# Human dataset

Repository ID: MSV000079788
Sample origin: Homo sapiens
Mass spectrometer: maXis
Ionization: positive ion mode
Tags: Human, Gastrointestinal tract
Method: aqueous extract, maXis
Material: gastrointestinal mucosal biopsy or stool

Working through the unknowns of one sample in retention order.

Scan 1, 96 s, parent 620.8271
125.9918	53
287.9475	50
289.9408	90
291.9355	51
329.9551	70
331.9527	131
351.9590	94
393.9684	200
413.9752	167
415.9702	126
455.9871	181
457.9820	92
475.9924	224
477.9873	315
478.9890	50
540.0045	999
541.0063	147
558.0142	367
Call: Reads as inorganic or metal-containing ion. (p = 0.80)

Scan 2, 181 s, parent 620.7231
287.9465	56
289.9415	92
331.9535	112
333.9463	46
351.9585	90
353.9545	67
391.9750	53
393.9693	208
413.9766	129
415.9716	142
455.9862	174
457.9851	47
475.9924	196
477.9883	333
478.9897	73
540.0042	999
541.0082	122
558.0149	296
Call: Reads as inorganic or metal-containing ion. (p = 0.80)

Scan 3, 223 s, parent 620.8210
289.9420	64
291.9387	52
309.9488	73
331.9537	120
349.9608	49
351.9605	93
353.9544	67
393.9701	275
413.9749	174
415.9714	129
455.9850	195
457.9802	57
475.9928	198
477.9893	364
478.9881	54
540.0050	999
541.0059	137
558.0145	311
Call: Reads as inorganic or metal-containing ion. (p = 0.80)

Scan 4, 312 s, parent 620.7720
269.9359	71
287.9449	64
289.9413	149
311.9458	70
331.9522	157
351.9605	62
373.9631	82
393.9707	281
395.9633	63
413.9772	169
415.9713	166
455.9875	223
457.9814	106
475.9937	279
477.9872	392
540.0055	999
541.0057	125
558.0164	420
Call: Reads as inorganic or metal-containing ion. (p = 0.80)

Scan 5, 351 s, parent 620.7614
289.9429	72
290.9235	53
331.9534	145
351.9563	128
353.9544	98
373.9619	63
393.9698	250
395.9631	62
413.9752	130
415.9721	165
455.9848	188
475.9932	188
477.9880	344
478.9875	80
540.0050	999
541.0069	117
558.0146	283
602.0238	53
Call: Reads as inorganic or metal-containing ion. (p = 0.80)

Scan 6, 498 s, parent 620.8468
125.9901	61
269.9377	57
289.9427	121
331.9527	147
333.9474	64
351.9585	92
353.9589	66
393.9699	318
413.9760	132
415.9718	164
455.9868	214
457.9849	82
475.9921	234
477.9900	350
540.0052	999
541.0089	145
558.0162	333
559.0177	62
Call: Reads as inorganic or metal-containing ion. (p = 0.80)

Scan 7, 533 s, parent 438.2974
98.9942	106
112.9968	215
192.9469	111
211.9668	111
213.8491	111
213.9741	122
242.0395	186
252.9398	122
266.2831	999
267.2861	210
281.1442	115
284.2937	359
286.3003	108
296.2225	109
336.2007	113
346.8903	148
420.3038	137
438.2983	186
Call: Fragments: 284.2937 C18H38NO+, 266.2831 C18H36N+. Ion formula probably C21H45NO6P+.

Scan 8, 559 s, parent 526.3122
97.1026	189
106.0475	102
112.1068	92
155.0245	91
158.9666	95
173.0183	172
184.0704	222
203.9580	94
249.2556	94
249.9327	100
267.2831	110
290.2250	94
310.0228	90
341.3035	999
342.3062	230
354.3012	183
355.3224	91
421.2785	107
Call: Main product ions: 354.3012 C21H40NO3+, 341.3035 C21H41O3+, 249.2556 C18H33+. Probably LPS 18:0, C24H48NO9P, as [M+H]+. (p = 0.75)

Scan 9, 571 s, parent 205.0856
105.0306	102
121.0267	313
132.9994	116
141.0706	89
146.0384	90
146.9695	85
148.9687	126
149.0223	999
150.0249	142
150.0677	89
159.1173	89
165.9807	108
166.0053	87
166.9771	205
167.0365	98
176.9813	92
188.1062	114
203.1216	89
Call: Precursor loses C4H8 to 149.0223. C12H13O3+; most likely C12H12O3 as [M+H]+. No structure assigned. (p = 0.74)

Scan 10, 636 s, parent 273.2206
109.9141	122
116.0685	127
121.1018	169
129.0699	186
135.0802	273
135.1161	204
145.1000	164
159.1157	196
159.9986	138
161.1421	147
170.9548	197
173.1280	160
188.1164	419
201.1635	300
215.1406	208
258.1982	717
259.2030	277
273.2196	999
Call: Peaks explained: 215.1406 C15H19O+, 201.1635 C15H21+, 135.1161 C10H15+, 135.0802 C9H11O+. Ion formula probably C19H29O+.

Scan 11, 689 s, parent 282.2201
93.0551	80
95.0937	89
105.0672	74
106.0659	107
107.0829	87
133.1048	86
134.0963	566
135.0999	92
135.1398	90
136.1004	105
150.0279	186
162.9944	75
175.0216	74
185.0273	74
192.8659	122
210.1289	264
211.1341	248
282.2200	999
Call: Peaks explained: 210.1289 C15H16N+, 134.0963 C9H12N+, 106.0659 C7H8N+. Ion formula probably C20H28N+.

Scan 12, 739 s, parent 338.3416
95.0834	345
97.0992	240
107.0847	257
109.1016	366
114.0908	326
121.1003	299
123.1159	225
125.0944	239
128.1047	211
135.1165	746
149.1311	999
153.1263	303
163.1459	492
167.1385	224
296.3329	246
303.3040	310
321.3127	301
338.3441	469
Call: Precursor loses H2O + NH3 to 303.3040, C2H2O to 296.3329. Peaks explained: 149.1311 C11H17+, 135.1165 C10H15+, 109.1016 C8H13+. A weak lead: FA 22:1 amide, C22H43NO, [M+H]+. (p = 0.64)

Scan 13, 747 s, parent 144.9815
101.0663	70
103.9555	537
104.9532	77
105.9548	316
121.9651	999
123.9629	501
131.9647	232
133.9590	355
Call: Reads as inorganic or metal-containing ion. (p = 0.80)

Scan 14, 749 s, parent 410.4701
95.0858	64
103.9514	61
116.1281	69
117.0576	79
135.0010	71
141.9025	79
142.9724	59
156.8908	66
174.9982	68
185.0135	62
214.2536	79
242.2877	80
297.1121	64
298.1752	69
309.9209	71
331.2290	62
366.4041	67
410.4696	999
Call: Ion formula probably C28H60N+. This scan alone may not settle the call.

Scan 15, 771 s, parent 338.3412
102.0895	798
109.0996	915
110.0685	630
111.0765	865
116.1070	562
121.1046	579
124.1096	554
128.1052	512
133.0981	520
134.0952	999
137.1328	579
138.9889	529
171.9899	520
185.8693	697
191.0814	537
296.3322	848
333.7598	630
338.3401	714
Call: Precursor loses C2H2O to 296.3322. Ion formula C22H44NO+; adduct and structure open. This scan alone may not settle the call. Much of the strong signal is not assigned to this ion.

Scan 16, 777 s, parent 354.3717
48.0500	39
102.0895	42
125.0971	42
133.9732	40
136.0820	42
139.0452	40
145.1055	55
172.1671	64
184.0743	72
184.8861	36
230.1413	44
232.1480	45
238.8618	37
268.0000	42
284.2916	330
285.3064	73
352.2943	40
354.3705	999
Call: Main product ions: 284.2916 C18H38NO+, 125.0971 C8H13O+. Ion formula probably C23H48NO+.

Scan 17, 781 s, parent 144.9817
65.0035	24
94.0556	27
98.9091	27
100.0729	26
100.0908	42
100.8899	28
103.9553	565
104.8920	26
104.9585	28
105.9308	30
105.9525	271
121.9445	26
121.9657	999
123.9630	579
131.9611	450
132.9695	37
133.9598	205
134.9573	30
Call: Reads as inorganic or metal-containing ion. (p = 0.80)

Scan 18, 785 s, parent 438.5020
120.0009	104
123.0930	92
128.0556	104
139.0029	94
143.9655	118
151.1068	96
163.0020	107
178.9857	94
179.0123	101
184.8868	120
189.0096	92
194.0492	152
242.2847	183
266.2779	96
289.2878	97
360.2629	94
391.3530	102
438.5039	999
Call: Ion formula probably C30H64N+.

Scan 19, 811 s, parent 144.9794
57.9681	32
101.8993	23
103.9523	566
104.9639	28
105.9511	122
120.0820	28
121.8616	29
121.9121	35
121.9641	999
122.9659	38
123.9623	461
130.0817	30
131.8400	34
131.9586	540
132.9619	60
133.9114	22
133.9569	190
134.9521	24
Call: Reads as inorganic or metal-containing ion. (p = 0.80)

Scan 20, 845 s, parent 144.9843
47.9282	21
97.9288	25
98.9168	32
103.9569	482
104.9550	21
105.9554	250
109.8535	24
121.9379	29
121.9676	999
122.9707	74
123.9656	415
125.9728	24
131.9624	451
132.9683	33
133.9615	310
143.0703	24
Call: Reads as inorganic or metal-containing ion. (p = 0.80)

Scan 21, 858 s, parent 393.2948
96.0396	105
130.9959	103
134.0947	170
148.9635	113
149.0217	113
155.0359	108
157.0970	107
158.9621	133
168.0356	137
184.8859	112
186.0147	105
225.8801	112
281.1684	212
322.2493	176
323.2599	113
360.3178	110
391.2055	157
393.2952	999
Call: Ion formula probably C22H42NaO4+. The call may need more than this one scan.

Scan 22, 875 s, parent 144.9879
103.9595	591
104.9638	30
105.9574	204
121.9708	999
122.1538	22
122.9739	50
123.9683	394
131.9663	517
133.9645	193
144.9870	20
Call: Reads as inorganic or metal-containing ion. (p = 0.80)

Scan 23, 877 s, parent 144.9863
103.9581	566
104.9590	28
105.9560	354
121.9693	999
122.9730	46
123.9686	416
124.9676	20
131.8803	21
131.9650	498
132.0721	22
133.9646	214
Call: Reads as inorganic or metal-containing ion. (p = 0.80)

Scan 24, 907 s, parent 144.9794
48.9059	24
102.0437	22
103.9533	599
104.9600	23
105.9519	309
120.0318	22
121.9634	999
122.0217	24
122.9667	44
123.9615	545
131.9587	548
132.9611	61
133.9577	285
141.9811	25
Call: Reads as inorganic or metal-containing ion. (p = 0.80)

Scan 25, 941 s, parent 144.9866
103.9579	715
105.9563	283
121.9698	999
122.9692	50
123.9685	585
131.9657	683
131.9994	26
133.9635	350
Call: Reads as inorganic or metal-containing ion. (p = 0.80)
